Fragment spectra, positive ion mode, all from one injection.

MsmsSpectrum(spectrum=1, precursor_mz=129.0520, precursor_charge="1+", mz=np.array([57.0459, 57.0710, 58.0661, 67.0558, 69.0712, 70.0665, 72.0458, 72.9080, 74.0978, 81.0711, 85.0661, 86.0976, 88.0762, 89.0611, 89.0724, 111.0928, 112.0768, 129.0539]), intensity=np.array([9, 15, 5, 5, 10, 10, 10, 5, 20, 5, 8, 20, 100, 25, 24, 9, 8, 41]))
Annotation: By mass alone: 89.0611 C4H9O2+, 57.0710 C4H9+. Commonly read as 89.0611 (polyethylene glycol unit), though other structures fit. It comes off at 3.0 min.

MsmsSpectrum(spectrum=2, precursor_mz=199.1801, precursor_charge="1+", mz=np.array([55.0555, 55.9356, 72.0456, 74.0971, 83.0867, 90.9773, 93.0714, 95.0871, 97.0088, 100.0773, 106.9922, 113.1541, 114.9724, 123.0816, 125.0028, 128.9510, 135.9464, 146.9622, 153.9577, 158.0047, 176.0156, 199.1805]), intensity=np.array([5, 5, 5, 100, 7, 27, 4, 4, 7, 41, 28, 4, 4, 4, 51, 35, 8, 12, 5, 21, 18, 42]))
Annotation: Likely formula C11H22N2O ([M+H]+, ion C11H23N2O+). Some main peaks are unassigned, so the spectrum may be mixed. It comes off at 3.0 min.

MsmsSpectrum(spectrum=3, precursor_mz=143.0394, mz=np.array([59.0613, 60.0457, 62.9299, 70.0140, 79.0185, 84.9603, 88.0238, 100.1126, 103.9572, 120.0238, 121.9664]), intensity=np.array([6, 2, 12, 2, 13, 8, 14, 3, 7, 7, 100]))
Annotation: Unassigned. It comes off at 3.0 min.

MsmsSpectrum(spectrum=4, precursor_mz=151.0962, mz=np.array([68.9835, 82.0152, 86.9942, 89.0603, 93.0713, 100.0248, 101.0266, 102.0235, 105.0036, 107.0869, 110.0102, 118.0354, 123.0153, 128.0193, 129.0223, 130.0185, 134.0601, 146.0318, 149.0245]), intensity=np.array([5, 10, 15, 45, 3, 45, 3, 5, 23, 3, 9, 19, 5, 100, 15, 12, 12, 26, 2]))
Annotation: The ion is C6H15O4+. Some main peaks are unassigned, so the spectrum may be mixed. It comes off at 3.0 min.

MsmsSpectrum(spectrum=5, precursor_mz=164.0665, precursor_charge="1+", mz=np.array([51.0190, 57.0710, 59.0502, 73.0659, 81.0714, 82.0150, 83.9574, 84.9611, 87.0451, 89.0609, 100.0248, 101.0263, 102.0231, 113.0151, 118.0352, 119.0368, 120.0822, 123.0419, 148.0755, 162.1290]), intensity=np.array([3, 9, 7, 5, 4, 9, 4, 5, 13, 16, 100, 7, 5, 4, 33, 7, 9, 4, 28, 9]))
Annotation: Reads as magnesium adduct ion (MgC6H10N3O+). A better scan would help confirm this. Confidence 0.85. It comes off at 3.0 min.

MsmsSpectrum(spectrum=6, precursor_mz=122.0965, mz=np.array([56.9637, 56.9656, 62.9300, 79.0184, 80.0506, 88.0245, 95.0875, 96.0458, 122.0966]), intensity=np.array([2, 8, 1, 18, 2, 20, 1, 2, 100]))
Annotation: The ion is C8H12N+. A better scan would help confirm this. It comes off at 3.0 min.

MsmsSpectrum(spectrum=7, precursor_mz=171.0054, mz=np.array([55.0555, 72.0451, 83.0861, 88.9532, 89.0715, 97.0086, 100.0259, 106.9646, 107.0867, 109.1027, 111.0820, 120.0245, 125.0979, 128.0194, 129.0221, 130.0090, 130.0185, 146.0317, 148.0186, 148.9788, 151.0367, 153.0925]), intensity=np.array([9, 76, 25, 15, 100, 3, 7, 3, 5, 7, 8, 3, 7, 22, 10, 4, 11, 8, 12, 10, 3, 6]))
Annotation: Not annotated. It comes off at 3.0 min.

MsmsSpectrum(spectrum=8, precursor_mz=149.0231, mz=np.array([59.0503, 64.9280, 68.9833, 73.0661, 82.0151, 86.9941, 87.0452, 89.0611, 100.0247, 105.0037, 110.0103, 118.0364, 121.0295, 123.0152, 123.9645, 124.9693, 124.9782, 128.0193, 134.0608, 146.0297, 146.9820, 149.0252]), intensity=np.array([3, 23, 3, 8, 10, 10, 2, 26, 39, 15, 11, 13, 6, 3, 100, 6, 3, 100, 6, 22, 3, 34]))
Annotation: Best ion formula, uncertain: C8H5O3+. The call may need more than this one scan. Some main peaks are unassigned, so the spectrum may be mixed. It comes off at 3.0 min.

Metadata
Species named by the depositors: Law enforcement seizures, Powder
This injection: extract: methanol; material: seized new psychoactive substance powder dissolved in methanol
Title: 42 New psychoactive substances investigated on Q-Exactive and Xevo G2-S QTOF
